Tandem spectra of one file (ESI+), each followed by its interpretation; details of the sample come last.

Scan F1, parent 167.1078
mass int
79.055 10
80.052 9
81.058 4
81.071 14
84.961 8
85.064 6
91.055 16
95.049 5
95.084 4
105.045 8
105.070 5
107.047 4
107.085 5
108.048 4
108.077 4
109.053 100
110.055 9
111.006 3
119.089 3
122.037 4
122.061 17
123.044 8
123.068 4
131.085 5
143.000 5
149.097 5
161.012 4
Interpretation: By mass alone: 149.097 C10H13O+, 91.055 C7H7+, 81.071 C6H9+, 79.055 C6H7+. Often a marker: 91.055 (benzyl or tropylium); isomers are possible. Elutes at 178 s.

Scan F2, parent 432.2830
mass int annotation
87.046 5
89.060 70 C4H9O2+
90.063 4
107.071 4
131.068 5
133.087 100 C6H13O3+
134.091 6
167.071 2
167.111 2
177.113 48 C8H17O4+
178.117 4
203.059 3
221.138 7
223.095 2
231.058 9
239.128 4
249.066 11
251.126 2
257.074 3
275.086 3
303.084 2
327.204 3
353.211 3
371.230 3
413.231 2
415.256 17 C18H39O10+ (loss of NH3)
416.259 4
430.207 4
Interpretation: Likely Nonaethylene glycol, OCCOCCOCCOCCOCCOCCOCCOCCOCCO (C18H38O10, [M+NH4]+). Estimated probability 0.85. Elutes at 178 s.
Structure candidates for C18H38O10 [M+NH4]+, most likely first: Nonaethylene glycol, OCCOCCOCCOCCOCCOCCOCCOCCOCCO: 0.85; not listed: 0.15

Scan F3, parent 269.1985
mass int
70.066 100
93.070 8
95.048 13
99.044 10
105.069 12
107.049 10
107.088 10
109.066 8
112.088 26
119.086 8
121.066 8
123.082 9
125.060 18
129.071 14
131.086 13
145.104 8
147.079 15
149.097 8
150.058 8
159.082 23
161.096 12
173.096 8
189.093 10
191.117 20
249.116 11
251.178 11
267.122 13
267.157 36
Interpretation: By mass alone: 131.086 C10H11+, 119.086 C9H11+, 93.070 C7H9+, 70.066 C4H8N+. Often a marker: 70.066 (proline immonium); isomers are possible. Elutes at 172 s.

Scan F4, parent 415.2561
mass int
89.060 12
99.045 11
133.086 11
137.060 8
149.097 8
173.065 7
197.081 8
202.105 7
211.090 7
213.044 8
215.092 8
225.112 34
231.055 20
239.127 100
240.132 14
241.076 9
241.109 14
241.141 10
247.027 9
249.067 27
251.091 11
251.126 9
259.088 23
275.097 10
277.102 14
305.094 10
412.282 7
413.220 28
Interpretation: Tentative composition C18H39O10+. This scan alone may not settle the call. Much of the strong signal is not assigned to this ion. Elutes at 181 s.

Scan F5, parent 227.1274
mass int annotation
81.071 18 C6H9+
91.055 26 C7H7+
93.070 19 C7H9+
95.086 32 C7H11+
97.065 19 C6H9O+
98.061 100
99.045 14 C5H7O2+
105.071 30 C8H9+
107.086 29 C8H11+
109.065 33 C7H9O+
109.102 17 C8H13+
116.071 23
119.086 26 C9H11+
121.030 56 C7H5O2+
121.066 17 C8H9O+
121.102 23 C9H13+
123.082 75 C8H11O+
123.116 14
131.085 19
133.103 36 C10H13+ (loss of C2H6O4)
135.081 19 C9H11O+ (loss of C3H8O3)
139.122 14
141.093 15 C8H13O2+ (loss of C4H6O2)
147.082 14 C10H11O+ (loss of C2H8O3)
149.097 42 C10H13O+ (loss of C2H6O3)
151.113 43 C10H15O+ (loss of C2H4O3)
165.056 18 C9H9O3+ (loss of C3H10O)
225.162 13
Interpretation: Tentative composition C12H19O4+. Estimated probability 0.78. Elutes at 189 s.

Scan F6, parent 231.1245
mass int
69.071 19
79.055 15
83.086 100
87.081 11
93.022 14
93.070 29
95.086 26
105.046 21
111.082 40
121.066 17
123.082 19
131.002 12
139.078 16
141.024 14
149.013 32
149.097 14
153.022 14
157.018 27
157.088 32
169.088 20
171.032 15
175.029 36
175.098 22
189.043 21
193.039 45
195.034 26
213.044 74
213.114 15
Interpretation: Tentative composition C11H19O5+. The call may need more than this one scan. Elutes at 180 s.

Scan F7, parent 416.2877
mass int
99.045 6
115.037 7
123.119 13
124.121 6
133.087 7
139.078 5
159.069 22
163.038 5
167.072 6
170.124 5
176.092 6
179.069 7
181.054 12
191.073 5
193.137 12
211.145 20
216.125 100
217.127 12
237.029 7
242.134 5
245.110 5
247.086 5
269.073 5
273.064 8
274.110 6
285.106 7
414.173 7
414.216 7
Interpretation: By mass alone: 133.087 C6H13O3+, 123.119 C9H15+. Elutes at 171 s.

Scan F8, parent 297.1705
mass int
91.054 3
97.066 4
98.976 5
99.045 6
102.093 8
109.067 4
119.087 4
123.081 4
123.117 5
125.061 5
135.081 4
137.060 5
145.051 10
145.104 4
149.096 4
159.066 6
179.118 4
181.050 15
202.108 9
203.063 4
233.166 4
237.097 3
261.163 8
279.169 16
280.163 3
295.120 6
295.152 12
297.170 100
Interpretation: By mass alone: 125.061 C7H9O2+, 119.087 C9H11+, 102.093 C5H12NO+, 97.066 C6H9O+, 91.054 C7H7+. Often a marker: 91.054 (benzyl or tropylium); isomers are possible. Elutes at 175 s.

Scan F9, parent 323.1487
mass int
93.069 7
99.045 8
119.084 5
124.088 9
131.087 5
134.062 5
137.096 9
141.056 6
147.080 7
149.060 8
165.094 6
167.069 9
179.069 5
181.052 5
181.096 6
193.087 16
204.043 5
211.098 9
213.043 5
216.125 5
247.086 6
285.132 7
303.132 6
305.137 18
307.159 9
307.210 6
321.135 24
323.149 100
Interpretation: Tentative composition C17H23O6+. Elutes at 177 s.

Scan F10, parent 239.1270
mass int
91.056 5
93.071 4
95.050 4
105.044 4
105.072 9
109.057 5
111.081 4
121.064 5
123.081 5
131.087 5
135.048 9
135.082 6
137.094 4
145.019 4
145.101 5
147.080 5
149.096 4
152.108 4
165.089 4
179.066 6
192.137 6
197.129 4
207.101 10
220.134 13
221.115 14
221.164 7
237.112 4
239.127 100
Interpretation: Precursor loses CH4O to 207.101. By mass alone: 145.101 C11H13+. Elutes at 175 s.

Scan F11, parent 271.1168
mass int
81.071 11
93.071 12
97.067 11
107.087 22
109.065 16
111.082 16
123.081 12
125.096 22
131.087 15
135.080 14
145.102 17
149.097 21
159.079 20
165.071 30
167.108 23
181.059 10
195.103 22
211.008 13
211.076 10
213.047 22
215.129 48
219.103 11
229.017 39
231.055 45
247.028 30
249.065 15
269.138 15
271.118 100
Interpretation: Precursor loses C6H10O5 to 109.065. By mass alone: 145.102 C11H13+, 131.087 C10H11+, 111.082 C7H11O+, 107.087 C8H11+, 93.071 C7H9+, 81.071 C6H9+. Elutes at 179 s.

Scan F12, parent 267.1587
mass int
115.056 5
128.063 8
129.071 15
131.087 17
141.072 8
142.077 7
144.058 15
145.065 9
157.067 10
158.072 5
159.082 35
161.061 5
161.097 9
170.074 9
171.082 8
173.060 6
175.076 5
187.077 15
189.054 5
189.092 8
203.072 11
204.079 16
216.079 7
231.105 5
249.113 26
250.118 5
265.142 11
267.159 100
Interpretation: Composition C15H23O4+; not identified further. This scan alone may not settle the call. Elutes at 185 s.

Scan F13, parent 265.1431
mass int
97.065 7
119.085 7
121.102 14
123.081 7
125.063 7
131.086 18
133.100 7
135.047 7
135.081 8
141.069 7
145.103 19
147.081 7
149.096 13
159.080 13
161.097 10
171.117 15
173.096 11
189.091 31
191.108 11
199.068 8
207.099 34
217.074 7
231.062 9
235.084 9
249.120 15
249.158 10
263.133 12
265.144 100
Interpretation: Composition C15H21O4+; not identified further. Elutes at 182 s.

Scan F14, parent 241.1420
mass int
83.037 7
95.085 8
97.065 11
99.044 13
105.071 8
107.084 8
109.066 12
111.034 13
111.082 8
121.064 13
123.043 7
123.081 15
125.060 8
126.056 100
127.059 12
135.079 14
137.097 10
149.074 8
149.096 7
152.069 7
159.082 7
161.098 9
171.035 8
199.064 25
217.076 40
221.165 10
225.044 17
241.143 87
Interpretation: No annotation. Elutes at 159 s.

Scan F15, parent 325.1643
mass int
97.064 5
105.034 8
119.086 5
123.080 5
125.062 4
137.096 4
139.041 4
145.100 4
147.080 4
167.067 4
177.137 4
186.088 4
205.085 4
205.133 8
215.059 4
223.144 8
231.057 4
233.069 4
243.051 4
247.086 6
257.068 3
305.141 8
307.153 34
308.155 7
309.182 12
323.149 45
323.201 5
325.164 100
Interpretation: Tentative composition C15H26NaO6+. The call may need more than this one scan. Elutes at 163 s.

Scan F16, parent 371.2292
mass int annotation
89.061 100 C4H9O2+
90.063 3
99.045 6 C5H7O2+
109.066 4 C7H9O+
133.087 52 C6H13O3+
134.091 3
137.061 3
149.062 4
151.037 3
151.078 3
153.093 3
177.113 11 C8H17O4+
181.050 4
181.086 3
193.135 6
195.113 3
202.107 3
203.057 3
205.093 5
209.082 3
211.147 7
231.055 3
233.073 5
273.106 3
277.165 4
351.177 5
369.144 3
369.192 28
Interpretation: Likely Octaethylene glycol, OCCOCCOCCOCCOCCOCCOCCOCCO (C16H34O9, [M+H]+). Estimated probability 0.81. Elutes at 169 s.
Structure candidates for C16H34O9 [M+H]+, most likely first: Octaethylene glycol, OCCOCCOCCOCCOCCOCCOCCOCCO: 0.81; not listed: 0.19

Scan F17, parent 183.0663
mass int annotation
77.040 21 C6H5+
79.054 8 C6H7+
81.072 5
82.041 5
91.056 9
95.050 100 C6H7O+ (loss of C3H4O3)
95.087 5 C7H11+ (loss of C2O4)
97.028 17 C5H5O2+ (loss of C4H6O2)
97.064 7
97.971 7
105.045 41
105.069 11
108.022 14 C6H4O2+•
113.965 6
115.054 7
121.039 10
121.103 5
123.045 18 C7H7O2+ (loss of C2H4O2)
125.024 47 C6H5O3+ (loss of C3H6O)
125.060 10 C7H9O2+ (loss of C2H2O2)
126.028 10
127.004 6 C5H3O4+ (loss of C4H8)
139.040 9 C7H7O3+ (loss of C2H4O)
140.048 82 C7H8O3+•
141.055 6 C7H9O3+ (loss of C2H2O)
168.068 6
174.987 6
181.054 7
Interpretation: [M+H]+ of C9H10O4; a weak lead is Syringaldehyde, COc1cc(C=O)cc(OC)c1O or something close to it. Class: Phenols. Estimated probability 0.60. Elutes at 176 s.
Structure candidates for C9H10O4 [M+H]+, most likely first: Syringaldehyde, COc1cc(C=O)cc(OC)c1O: 0.37; not listed: 0.63

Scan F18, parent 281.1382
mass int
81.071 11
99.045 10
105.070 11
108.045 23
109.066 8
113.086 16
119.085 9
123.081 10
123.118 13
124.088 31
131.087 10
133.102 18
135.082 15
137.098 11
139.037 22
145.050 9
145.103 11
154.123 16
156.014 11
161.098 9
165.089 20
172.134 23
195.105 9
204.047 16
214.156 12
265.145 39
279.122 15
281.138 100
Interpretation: Precursor loses C6H10O5 to 119.085. By mass alone: 137.098 C9H13O+, 133.102 C10H13+, 131.087 C10H11+, 123.118 C9H15+, 105.070 C8H9+, 81.071 C6H9+. Elutes at 189 s.

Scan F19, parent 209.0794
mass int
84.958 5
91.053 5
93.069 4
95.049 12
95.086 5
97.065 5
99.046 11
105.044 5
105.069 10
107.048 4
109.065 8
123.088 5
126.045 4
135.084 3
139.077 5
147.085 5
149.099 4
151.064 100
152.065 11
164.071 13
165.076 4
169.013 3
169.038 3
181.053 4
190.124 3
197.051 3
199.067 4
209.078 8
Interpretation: Tentative composition C9H14NaO4+. This ion alone may not settle the call. Much of the strong signal is not assigned to this ion. Elutes at 159 s.

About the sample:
Study organism: Mus musculus
MS platform: impact
Preparation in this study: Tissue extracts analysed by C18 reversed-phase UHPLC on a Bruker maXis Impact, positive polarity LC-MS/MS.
Method: C18 RP-UHPLC positive maXis Impact
Accession: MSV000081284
